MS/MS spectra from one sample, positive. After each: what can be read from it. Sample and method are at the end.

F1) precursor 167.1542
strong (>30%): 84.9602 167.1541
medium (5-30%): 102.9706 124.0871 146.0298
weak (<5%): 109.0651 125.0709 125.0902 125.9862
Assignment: Tentative composition C10H19N2+. This spectrum alone may not be enough to confirm it. Much of the strong signal is not assigned to this ion. RT 6.3 min.

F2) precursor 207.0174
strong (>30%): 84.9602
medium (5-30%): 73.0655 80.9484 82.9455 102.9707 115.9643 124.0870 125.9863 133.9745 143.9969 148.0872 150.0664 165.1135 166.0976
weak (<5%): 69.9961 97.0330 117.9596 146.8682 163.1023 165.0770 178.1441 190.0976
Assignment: Reads as inorganic or metal-containing ion. Estimated probability 0.80. RT 6.3 min.

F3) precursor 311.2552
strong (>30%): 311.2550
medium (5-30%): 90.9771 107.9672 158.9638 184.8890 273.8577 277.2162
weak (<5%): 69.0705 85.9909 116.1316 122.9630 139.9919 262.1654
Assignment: The ion is C17H36NaO3+. Another ion of the same compound would help confirm this. RT 6.4 min.

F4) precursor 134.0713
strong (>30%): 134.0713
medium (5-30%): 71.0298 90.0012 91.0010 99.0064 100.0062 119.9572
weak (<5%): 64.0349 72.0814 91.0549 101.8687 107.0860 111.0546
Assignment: Tentative composition C7H8N3+. This scan alone may not settle the call. RT 6.2 min.

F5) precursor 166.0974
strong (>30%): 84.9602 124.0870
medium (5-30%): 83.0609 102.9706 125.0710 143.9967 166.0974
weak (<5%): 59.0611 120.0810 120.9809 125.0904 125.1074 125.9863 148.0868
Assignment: C8H12N3O+; most likely C8H11N3O as [M+H]+. No structure assigned. Much of the strong signal is not assigned to this ion. RT 6.3 min.

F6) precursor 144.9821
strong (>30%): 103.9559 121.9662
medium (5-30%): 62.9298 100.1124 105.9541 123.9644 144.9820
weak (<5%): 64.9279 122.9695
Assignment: Reads as inorganic or metal-containing ion. Estimated probability 0.80. RT 6.3 min.

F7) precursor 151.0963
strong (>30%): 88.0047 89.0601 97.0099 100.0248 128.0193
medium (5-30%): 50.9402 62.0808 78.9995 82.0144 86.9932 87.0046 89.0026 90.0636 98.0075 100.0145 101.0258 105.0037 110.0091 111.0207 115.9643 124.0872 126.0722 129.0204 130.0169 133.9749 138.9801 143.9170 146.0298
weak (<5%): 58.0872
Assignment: The ion is C6H15O4+. Much of the strong signal is not assigned to this ion. RT 6.3 min.

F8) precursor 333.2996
strong (>30%): 89.0602 151.0964 [C6H15O4+]
medium (5-30%): 67.9801 80.9484 81.9475 107.0705 [C4H11O3+] 128.9532 133.0857 148.8575 196.2410
weak (<5%): 57.0706 [C4H9+] 67.0090 90.9772 131.1386 222.2022
Assignment: Tentatively 2-[2-(2-tridecoxyethoxy)ethoxy]ethanol, CCCCCCCCCCCCCOCCOCCOCCO or a related isomer (C19H40O4, [M+H]+). Class: Organooxygen compounds. Estimated probability 0.70. RT 6.3 min.
Possible structures for C19H40O4 [M+H]+ (probability): 2-[2-(2-tridecoxyethoxy)ethoxy]ethanol, CCCCCCCCCCCCCOCCOCCOCCO, p=70% | not listed, p=30%

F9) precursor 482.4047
strong (>30%): 89.0602 133.0859 283.1748 [C12H27O7+]
medium (5-30%): 177.1121 284.1781
weak (<5%): 90.0635 195.1229 239.1487
Assignment: C25H56NO7+; most likely C25H52O7 as [M+NH4]+. No structure assigned. Class: Organooxygen compounds. Estimated probability 0.88. RT 6.3 min.
Possible structures for C25H52O7 [M+NH4]+ (probability): CCCCCCCCCCCCCOCCOCCOCCOCCOCCOCCO, p=27% | CCCCCCCCCCCC(C)OCCOCCOCCOCCOCCOCCO (in silico), p=8% | not listed, p=65%

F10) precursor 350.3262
strong (>30%): 89.0602 151.0965 [C6H15O4+]
medium (5-30%): 57.0707 [C4H9+] 81.0190 [CH5O4+] 90.9770 107.0706 [C4H11O3+] 133.0860 152.0997
weak (<5%): 71.9126 74.9902 97.8652
Assignment: Tentatively 2-[2-(2-tridecoxyethoxy)ethoxy]ethanol, CCCCCCCCCCCCCOCCOCCOCCO or a related isomer (C19H40O4, [M+NH4]+). Class: Organooxygen compounds. Estimated probability 0.50. RT 6.3 min.
Possible structures for C19H40O4 [M+NH4]+ (probability): 2-[2-(2-tridecoxyethoxy)ethoxy]ethanol, CCCCCCCCCCCCCOCCOCCOCCO, p=50% | 2-[2-(2-tridecan-2-yloxyethoxy)ethoxy]ethanol, CCCCCCCCCCCC(C)OCCOCCOCCO, p=9% | not listed, p=41%

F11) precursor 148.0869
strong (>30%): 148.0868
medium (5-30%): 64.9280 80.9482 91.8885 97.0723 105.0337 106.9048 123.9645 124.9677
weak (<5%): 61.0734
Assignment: The ion is C8H10N3+. This scan alone may not settle the call. RT 6.2 min.

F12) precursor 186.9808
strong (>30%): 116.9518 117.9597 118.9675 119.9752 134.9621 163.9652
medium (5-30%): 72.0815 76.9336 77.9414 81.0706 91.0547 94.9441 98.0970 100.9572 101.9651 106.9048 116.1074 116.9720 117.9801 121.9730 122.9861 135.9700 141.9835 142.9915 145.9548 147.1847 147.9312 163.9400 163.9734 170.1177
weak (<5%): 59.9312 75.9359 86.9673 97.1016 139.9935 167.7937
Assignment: Reads as inorganic or metal-containing ion. Estimated probability 0.80. RT 6.4 min.

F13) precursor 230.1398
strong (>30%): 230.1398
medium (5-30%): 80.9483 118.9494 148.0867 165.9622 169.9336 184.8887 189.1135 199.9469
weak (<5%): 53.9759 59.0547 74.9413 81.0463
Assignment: The ion is C12H16N5+. This scan alone may not settle the call. RT 6.4 min.

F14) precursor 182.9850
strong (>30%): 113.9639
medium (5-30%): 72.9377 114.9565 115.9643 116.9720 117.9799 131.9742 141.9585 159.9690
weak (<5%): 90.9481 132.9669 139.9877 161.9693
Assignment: Reads as inorganic or metal-containing ion. Estimated probability 0.80. RT 6.4 min.

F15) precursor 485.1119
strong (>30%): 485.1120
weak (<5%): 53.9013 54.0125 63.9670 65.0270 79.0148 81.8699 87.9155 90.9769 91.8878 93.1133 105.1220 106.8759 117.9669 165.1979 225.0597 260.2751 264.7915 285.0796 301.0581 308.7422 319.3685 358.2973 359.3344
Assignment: The ion is C23H21F3N2NaO3S+. Another ion of the same compound would help confirm this. RT 6.4 min.

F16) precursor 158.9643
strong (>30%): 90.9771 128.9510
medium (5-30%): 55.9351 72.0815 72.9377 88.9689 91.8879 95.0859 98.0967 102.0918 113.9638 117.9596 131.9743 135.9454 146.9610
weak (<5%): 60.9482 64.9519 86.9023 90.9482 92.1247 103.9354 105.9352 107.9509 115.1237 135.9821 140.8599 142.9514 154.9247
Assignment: Reads as inorganic or metal-containing ion. This scan alone may not settle the call. Estimated probability 0.78. RT 6.3 min.

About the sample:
MS platform: Q Exactive
Study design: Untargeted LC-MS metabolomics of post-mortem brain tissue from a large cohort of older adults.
Run details: run type: blank
Project: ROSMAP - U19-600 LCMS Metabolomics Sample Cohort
